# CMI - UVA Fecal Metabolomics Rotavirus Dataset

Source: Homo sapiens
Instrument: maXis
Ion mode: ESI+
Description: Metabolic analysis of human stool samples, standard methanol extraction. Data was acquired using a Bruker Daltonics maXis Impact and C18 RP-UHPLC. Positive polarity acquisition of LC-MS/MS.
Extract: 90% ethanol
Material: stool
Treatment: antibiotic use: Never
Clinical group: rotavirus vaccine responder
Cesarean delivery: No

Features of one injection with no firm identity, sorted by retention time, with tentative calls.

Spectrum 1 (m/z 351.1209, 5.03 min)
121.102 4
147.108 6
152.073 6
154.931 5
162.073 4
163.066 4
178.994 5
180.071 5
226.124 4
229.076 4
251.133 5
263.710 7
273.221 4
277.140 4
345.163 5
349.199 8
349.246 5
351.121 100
Ion formula C19H20NaO5+; adduct and structure open. This ion alone may not settle the call.

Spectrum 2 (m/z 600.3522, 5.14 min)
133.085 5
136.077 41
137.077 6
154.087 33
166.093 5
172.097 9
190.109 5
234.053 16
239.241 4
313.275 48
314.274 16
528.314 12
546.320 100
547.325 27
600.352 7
Mass differences fit 3 H2O to 546.320. Small ions: 136.077 C8H10NO+. Often a marker: 136.077 (tyrosine immonium); isomers are possible.

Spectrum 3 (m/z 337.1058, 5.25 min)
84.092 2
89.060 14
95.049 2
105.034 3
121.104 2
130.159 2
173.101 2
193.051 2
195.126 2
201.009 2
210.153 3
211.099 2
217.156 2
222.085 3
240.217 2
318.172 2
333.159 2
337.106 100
Ion formula C18H18NaO5+; adduct and structure open. This ion alone may not settle the call.
